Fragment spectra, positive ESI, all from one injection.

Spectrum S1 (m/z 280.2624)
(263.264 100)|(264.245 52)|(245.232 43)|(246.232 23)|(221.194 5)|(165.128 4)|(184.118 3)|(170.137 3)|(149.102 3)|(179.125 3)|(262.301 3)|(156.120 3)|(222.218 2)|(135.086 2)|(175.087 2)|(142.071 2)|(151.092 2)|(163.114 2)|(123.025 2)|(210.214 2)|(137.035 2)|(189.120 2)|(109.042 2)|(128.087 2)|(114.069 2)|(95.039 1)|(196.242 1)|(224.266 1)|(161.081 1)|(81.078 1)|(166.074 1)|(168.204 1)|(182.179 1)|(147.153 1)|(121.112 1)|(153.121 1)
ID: Ion formula probably C18H34NO+. Much of the strong signal is not assigned to this ion. Retention time: 826 s.

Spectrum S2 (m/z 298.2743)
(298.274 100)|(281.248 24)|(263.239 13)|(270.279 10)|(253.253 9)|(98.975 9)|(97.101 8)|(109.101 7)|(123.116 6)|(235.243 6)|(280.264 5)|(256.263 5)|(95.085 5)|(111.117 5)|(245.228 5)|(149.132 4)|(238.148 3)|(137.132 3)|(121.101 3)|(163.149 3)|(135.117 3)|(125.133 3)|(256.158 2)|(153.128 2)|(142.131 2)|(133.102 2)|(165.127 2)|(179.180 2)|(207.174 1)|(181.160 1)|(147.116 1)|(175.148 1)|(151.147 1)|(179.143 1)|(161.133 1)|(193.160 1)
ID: Ion formula probably C18H36NO2+. Retention time: 805 s.
Annotated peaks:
298.274 precursor
281.248 C18H33O2+ (NH3 lost)
280.264 C18H34NO+ (H2O lost)
270.279 C17H36NO+ (CO lost)
256.263 C16H34NO+ (C2H2O lost)
253.253 C17H33O+ (CH3NO lost)
235.243 C17H31+ (CH5NO2 lost)
181.160 C12H21O+ (C6H15NO lost)
179.180 C13H23+ (C5H13NO2 lost)
163.149 C12H19+ (C6H17NO2 lost)
161.133 C12H17+ (C6H19NO2 lost)
153.128 C10H17O+ (C8H19NO lost)
151.147 C11H19+ (C7H17NO2 lost)
149.132 C11H17+ (C7H19NO2 lost)
147.116 C11H15+ (C7H21NO2 lost)
137.132 C10H17+ (C8H19NO2 lost)
135.117 C10H15+ (C8H21NO2 lost)
133.102 C10H13+ (C8H23NO2 lost)
125.133 C9H17+ (C9H19NO2 lost)
123.116 C9H15+ (C9H21NO2 lost)
121.101 C9H13+ (C9H23NO2 lost)
111.117 C8H15+ (C10H21NO2 lost)
109.101 C8H13+ (C10H23NO2 lost)
97.101 C7H13+
95.085 C7H11+

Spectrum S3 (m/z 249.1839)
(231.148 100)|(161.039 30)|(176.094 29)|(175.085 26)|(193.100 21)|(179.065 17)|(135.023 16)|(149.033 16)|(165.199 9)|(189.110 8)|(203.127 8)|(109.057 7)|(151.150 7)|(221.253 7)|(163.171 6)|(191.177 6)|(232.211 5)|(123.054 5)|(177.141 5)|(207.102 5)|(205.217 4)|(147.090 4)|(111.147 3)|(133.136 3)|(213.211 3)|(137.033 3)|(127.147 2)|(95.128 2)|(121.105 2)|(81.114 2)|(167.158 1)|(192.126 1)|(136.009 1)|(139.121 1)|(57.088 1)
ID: The ion is C16H25O2+. A better scan would help confirm this. Much of the strong signal is not assigned to this ion. Retention time: 807 s.

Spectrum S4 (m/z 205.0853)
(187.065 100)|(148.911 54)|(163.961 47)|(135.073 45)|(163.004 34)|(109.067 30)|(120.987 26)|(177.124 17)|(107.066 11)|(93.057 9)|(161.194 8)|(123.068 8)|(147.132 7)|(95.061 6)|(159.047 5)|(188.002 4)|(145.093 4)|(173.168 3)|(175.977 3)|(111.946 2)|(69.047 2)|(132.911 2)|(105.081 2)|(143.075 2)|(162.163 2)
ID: The ion is C12H13O3+. A better scan would help confirm this. Much of the strong signal is not assigned to this ion. Retention time: 797 s.

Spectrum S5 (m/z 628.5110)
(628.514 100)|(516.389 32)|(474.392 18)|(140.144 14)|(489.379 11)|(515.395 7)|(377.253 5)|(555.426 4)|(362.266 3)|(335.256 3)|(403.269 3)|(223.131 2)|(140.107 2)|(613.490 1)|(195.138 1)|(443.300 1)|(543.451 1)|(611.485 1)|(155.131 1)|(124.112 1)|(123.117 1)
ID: Candidate ion formulas, none certain: C36H70NO7+ (score 0.56, explains 90%). Assuming C36H70NO7+: assigned ions: 555.426 C32H59O7+, 516.389 C28H54NO7+, 515.395 C29H55O7+, 489.379 C27H53O7+, 443.300 C24H43O7+, 403.269 C21H39O7+, 377.253 C19H37O7+, 195.138 C12H19O2+. Retention time: 830 s.

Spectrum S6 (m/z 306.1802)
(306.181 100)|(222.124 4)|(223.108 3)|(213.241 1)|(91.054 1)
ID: C16H24N3O3+; most likely C16H23N3O3 as [M+H]+. No structure assigned. Retention time: 783 s.
Annotated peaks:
306.181 precursor
223.108 C11H15N2O3+ (C5H9N lost)
222.124 C11H16N3O2+ (C5H8O lost)
91.054 C7H7+

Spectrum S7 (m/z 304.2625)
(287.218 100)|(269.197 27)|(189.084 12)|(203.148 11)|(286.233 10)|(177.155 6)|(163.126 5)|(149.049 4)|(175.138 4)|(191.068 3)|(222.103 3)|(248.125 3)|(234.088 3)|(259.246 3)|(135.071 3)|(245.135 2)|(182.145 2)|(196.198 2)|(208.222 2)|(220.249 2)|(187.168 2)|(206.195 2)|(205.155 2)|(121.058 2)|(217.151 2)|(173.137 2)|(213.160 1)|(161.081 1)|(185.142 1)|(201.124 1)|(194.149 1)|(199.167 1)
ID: Ion formula probably C20H34NO+. Much of the strong signal is not assigned to this ion. Retention time: 832 s.

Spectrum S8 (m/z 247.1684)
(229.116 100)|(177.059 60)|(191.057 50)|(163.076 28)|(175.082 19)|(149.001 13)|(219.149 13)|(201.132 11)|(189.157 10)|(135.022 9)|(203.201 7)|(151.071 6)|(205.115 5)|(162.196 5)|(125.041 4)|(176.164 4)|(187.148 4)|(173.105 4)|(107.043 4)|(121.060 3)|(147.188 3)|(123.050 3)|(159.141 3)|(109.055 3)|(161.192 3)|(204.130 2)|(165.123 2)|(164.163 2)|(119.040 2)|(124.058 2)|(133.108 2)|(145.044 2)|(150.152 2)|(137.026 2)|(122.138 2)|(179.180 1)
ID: Ion formula probably C16H23O2+. Much of the strong signal is not assigned to this ion. Retention time: 792 s.

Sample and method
Organism: Homo sapiens
Mass spectrometer: LTQ Orbitrap Velos
Study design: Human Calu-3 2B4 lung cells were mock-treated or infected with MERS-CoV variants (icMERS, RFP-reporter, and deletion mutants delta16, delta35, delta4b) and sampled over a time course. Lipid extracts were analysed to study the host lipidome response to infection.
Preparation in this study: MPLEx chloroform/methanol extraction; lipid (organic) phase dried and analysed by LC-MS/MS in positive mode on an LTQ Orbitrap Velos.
Material: Calu-3 2B4 cells
Method: lipidomics, positive mode
Treatment: MERS-CoV delta35 mutant infection
Time: 18 hours
Study: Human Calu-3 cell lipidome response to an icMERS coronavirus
